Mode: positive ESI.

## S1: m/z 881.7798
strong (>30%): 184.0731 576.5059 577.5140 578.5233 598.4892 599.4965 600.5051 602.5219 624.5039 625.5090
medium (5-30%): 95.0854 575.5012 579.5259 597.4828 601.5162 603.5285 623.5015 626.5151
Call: Small ions: 95.0854 C7H11+. Eluted at 4246 s.

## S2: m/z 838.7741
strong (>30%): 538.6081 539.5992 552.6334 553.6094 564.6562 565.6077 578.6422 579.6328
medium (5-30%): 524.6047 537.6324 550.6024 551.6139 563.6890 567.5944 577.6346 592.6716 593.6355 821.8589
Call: Tentative composition C52H102NO6+. The selected precursor is its M+2 isotope peak. Eluted at 4248 s.

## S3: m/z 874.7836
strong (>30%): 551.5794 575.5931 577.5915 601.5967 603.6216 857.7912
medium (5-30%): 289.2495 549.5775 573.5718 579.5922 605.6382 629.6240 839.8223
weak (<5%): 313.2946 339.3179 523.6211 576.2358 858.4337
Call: Tentative composition C55H104NO6+. Eluted at 4251 s.

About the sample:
Source: Homo sapiens
Acquired on: LTQ Orbitrap Velos
Preparation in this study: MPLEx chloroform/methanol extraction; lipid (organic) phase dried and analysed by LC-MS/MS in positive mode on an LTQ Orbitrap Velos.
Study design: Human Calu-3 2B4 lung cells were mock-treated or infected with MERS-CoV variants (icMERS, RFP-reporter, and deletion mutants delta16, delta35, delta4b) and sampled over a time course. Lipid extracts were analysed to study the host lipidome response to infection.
This injection: material: Calu-3 2B4 cells; treatment: MERS-CoV delta4b mutant infection; time: 18 hours; method: lipidomics, positive mode
Data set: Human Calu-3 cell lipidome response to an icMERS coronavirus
